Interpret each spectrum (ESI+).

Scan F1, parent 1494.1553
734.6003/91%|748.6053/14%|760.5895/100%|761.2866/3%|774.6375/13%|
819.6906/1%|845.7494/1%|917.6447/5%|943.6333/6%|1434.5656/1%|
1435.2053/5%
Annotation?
Ion formula probably C80H164N2NaO16P2+. Another ion of the same compound would help confirm this. Some main peaks are unassigned, so the spectrum may be mixed. Elutes at 20.5 min.

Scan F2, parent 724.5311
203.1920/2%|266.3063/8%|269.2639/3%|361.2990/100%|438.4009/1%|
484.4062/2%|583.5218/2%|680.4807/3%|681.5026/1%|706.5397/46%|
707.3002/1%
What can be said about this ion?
Ion formula probably C41H75NO7P+. This scan alone may not settle the call. Confidence 0.84. Elutes at 20.3 min.
Fragment ions: 361.2990 C23H39NO2+•

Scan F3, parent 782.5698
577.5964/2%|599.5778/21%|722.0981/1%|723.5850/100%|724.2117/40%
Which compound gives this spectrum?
Ion formula probably C42H82NNaO8P+. This scan alone may not settle the call. Some main peaks are unassigned, so the spectrum may be mixed. Elutes at 20.7 min.

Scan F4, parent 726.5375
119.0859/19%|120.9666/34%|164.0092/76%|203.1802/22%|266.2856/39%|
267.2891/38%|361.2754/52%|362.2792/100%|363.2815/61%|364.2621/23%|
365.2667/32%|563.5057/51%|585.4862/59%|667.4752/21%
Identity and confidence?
Ion formula probably C41H75NO7P+. The selected precursor is its M+2 isotope peak. Elutes at 20.3 min.

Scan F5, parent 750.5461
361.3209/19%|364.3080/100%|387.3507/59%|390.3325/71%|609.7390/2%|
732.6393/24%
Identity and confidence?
Ion formula probably C43H77NO7P+. This scan alone may not settle the call. Elutes at 20.5 min.

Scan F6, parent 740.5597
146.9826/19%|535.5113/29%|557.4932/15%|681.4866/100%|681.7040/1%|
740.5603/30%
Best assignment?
Tentatively the lipid PC O-32:1 (C40H80NO7P, [M+Na]+). Confidence 0.55. Elutes at 20.2 min.
Fragment ions: 740.5603 precursor; 681.4866 C37H71NaO7P+ (loss of C3H9N); 557.4932 C35H66NaO3+ (loss of C5H14NO4P); 535.5113 C35H67O3+; 146.9826 C2H5NaO4P+

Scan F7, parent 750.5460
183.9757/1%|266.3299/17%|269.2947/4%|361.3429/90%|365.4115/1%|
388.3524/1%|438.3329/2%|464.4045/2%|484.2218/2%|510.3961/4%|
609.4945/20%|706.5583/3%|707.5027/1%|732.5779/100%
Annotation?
Ion formula probably C43H77NO7P+. This scan alone may not settle the call. Some main peaks are unassigned, so the spectrum may be mixed. Elutes at 20.4 min.

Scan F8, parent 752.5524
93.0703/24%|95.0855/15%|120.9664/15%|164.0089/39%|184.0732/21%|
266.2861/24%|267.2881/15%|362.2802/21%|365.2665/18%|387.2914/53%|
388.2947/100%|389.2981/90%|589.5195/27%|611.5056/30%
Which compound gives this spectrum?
By mass alone: 95.0855 C7H11+, 93.0703 C7H9+. Elutes at 20.4 min.

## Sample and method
Organism or sample type: Homo sapiens
Acquired on: LTQ Orbitrap Velos
Strain: HEK293T
Treatment: viral protein NSP7 plasmid
Material: cells
Time: 48 h
Title: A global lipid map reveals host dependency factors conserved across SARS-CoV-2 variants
